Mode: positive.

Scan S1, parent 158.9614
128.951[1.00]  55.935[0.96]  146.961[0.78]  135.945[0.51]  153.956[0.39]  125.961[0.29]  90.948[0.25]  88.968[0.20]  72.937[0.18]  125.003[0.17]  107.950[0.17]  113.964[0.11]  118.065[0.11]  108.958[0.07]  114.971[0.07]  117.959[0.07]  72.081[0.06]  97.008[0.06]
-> Likely inorganic or metal-containing ion. Estimated probability 0.80. RT 2.9 min.

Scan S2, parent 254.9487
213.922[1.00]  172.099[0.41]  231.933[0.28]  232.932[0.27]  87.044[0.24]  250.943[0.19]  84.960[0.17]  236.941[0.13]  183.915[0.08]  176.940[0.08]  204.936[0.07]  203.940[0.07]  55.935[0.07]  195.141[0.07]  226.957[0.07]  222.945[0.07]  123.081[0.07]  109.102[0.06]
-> Likely inorganic or metal-containing ion. A better scan would help confirm this. Estimated probability 0.77. RT 2.9 min.

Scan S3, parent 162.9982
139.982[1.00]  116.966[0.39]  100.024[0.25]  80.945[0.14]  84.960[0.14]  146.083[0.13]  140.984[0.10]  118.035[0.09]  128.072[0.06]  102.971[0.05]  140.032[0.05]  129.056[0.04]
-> Likely inorganic or metal-containing ion. A better scan would help confirm this. Estimated probability 0.78. RT 2.9 min.

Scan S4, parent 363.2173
363.216[1.00](C21H31O5+ (precursor))  163.111[0.54](C11H15O+)  57.071[0.26](C4H9+)  149.025[0.26]  233.192[0.12]  202.109[0.11]  267.177[0.10]  81.070[0.10](C6H9+)  285.186[0.09](C19H25O2+)  102.092[0.09]  171.118[0.09]  121.066[0.09](C8H9O+)  164.117[0.09]  205.101[0.08]  268.182[0.08](C19H24O+•)  123.118[0.08](C9H15+)  187.088[0.07]  221.092[0.06]
-> Tentatively Hydrocortisone, CC12CCC(=O)C=C1CCC1C2C(O)CC2(C)C1CCC2(O)C(=O)CO or a related isomer (C21H30O5, [M+H]+). Estimated probability 0.52. RT 3.0 min.
Possible structures for C21H30O5 [M+H]+ (probability): Hydrocortisone, CC12CCC(=O)C=C1CCC1C2C(O)CC2(C)C1CCC2(O)C(=O)CO 44% | COC1(C(=O)O)CCC2C3CCC4=CC(=O)CCC4(C)C3C(O)CC21C 5% | other 51%

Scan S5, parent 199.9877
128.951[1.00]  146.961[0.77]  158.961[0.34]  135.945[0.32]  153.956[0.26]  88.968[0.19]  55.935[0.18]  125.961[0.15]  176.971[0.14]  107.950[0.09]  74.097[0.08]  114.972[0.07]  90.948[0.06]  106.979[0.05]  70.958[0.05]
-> Likely inorganic or metal-containing ion. Estimated probability 0.80. RT 3.0 min.

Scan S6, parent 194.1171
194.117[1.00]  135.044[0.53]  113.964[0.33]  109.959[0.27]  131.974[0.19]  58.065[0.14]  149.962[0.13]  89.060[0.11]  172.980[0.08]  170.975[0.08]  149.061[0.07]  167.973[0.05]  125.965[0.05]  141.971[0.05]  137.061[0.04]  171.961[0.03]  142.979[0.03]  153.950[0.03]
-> Tentative composition C11H16NO2+. RT 3.0 min.

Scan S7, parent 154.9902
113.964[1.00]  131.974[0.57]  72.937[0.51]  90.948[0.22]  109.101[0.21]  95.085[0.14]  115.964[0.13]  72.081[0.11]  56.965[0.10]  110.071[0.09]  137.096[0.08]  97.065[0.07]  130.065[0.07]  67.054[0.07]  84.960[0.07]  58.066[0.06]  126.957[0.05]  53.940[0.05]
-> Likely inorganic or metal-containing ion. Estimated probability 0.80. RT 3.0 min.

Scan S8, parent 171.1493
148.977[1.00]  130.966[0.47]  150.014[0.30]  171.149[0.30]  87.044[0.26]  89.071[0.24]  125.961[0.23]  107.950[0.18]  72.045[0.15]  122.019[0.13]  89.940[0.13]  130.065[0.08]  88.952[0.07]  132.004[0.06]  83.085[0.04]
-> Tentative composition C9H19N2O+. Some main peaks are unassigned, so the spectrum may be mixed. RT 3.1 min.

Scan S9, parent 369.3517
369.352[1.00](C27H45+ (precursor))  147.117[0.81](C11H15+)  161.132[0.61](C12H17+)  109.102[0.51]  81.071[0.49](C6H9+)  95.086[0.44](C7H11+)  135.118[0.43]  123.118[0.37]  149.134[0.32]  124.088[0.32]  97.102[0.26](C7H13+)  175.149[0.19]  83.086[0.17](C6H11+)  121.102[0.17](C9H13+)  107.086[0.16](C8H11+)  215.183[0.15]  71.086[0.12](C5H11+)  202.109[0.11]
-> Tentatively 5-beta-cholestan-3-beta,6-beta-diol, CC(C)CCCC(C)C1CCC2C3CC(O)C4CC(O)CCC4(C)C3CCC12C or a related isomer (C27H48O2, [M+H-2H2O]+). Class: Steroids and steroid derivatives. Estimated probability 0.65. RT 3.1 min.
Possible structures (probability): Cholesterol, CC(C)CCCC(C)C1CCC2C3CC=C4CC(O)CCC4(C)C3CCC12C as [M+H-H2O]+ 30% | 5-beta-cholestan-3-beta,6-beta-diol, CC(C)CCCC(C)C1CCC2C3CC(O)C4CC(O)CCC4(C)C3CCC12C as [M+H-2H2O]+ 5% | other 65%

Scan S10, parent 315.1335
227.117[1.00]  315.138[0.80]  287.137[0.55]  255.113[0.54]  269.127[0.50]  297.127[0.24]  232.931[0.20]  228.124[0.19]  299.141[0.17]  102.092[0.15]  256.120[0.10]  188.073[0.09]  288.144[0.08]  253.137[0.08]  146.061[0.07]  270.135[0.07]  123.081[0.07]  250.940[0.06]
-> Precursor loses CO to 287.137, CH2O2 to 269.127, C2H4O2 to 255.113. Formula candidates: C17H19N2O4+, score 0.95. If right, neutral C17H18N2O4, [M+H]+. Under C17H19N2O4+: fragment formulas: 287.137 C16H19N2O3+, 269.127 C16H17N2O2+, 255.113 C15H15N2O2+, 227.117 C14H15N2O+, 123.081 C8H11O+, 102.092 C5H12NO+. RT 3.1 min.

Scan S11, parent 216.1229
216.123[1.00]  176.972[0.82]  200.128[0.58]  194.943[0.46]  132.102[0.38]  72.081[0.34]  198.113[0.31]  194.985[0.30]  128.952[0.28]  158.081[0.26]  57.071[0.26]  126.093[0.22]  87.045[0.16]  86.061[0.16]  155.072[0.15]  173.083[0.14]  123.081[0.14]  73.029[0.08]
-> Tentative composition C10H18NO4+. RT 3.1 min.

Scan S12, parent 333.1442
118.086[1.00](C5H12NO2+)  333.143[0.86](C17H21N2O5+ (precursor))  124.112[0.79](C8H14N+)  315.132[0.62](C17H19N2O4+)  85.028[0.55](C4H5O2+)  56.050[0.31](C3H6N+)  174.092[0.29](C11H12NO+)  190.089[0.22]  287.142[0.22]  123.118[0.21]  215.121[0.17]  243.116[0.17]  316.141[0.15](C17H20N2O4+•)  291.136[0.13]  161.072[0.12](C9H9N2O+)  85.065[0.10](C5H9O+)  127.077[0.09]  125.117[0.09]
-> Tentative composition C17H21N2O5+. This ion alone may not settle the call. Estimated probability 0.62. RT 3.2 min.

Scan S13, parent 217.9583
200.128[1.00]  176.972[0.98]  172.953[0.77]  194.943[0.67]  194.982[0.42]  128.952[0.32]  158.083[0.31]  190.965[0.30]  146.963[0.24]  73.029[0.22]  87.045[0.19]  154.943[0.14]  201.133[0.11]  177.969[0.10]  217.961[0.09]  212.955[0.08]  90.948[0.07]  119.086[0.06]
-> Likely inorganic or metal-containing ion. Estimated probability 0.80. RT 3.2 min.

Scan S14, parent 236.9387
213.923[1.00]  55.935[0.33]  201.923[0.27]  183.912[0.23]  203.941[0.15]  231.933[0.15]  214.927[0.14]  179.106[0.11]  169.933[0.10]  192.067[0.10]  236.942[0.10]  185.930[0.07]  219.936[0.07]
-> Likely inorganic or metal-containing ion. Estimated probability 0.80. RT 3.2 min.

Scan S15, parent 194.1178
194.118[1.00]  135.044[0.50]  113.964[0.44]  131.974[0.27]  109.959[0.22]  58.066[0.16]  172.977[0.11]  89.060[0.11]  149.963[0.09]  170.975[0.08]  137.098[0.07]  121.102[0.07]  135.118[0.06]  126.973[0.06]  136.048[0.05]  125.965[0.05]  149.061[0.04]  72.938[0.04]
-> Tentative composition C11H16NO2+. RT 3.2 min.

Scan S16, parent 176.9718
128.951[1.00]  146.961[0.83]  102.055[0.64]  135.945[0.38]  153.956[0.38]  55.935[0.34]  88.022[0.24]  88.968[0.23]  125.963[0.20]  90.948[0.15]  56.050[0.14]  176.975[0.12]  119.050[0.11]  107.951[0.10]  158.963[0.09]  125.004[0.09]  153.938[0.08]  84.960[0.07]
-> Likely inorganic or metal-containing ion. Estimated probability 0.80. RT 3.2 min.

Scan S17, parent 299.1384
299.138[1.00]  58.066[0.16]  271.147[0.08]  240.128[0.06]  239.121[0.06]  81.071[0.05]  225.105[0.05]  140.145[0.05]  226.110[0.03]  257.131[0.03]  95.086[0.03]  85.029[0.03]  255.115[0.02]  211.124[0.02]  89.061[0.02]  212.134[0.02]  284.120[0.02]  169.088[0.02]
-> Tentative composition C17H19N2O3+. A better scan would help confirm this. RT 3.2 min.

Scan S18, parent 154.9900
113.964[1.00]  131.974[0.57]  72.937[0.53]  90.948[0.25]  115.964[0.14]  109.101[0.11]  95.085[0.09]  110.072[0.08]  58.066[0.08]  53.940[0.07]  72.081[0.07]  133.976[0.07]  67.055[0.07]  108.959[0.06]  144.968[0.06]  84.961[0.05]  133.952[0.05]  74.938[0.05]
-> Likely inorganic or metal-containing ion. Estimated probability 0.80. RT 3.2 min.

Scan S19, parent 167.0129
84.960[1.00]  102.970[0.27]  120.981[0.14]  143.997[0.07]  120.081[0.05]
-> Likely inorganic or metal-containing ion. Estimated probability 0.80. RT 3.2 min.

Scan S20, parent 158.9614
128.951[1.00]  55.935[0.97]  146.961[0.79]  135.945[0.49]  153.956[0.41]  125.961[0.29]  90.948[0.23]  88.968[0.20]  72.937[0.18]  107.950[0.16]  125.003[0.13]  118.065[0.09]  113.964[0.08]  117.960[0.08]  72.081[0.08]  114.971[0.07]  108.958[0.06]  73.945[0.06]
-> Likely inorganic or metal-containing ion. Estimated probability 0.80. RT 3.2 min.

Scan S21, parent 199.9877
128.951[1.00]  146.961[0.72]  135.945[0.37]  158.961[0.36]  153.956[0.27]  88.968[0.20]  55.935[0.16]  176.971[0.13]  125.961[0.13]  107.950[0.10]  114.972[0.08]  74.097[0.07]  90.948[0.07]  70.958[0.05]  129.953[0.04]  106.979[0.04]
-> Likely inorganic or metal-containing ion. Estimated probability 0.80. RT 3.2 min.

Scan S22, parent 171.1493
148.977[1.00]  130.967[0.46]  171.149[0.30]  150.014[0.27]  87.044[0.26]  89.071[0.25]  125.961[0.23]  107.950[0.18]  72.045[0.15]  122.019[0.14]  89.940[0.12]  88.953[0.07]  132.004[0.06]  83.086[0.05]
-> Tentative composition C9H19N2O+. Some main peaks are unassigned, so the spectrum may be mixed. RT 3.3 min.

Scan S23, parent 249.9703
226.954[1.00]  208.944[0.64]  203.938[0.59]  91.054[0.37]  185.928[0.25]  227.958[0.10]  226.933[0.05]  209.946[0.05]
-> Likely inorganic or metal-containing ion. Estimated probability 0.80. RT 3.3 min.

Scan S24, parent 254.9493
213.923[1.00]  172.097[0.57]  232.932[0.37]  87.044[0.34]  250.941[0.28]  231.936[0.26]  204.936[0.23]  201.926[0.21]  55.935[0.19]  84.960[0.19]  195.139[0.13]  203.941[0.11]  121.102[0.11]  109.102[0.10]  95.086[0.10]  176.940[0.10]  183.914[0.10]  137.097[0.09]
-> Likely inorganic or metal-containing ion. A better scan would help confirm this. Estimated probability 0.78. RT 3.3 min.

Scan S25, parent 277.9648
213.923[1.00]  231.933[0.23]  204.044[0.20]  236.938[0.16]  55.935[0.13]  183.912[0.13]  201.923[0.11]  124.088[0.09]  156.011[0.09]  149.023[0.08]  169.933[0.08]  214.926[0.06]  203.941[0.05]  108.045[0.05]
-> Likely inorganic or metal-containing ion. Estimated probability 0.80. RT 3.3 min.

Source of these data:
Sample origin: Homo sapiens
MS platform: Q Exactive
Preparation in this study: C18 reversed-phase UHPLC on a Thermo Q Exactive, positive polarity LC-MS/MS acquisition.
Sample metadata: material: blood plasma; method: C18 RP-UHPLC, positive mode, Q Exactive
Study: ONR HumanStudy
Tags: Sleep
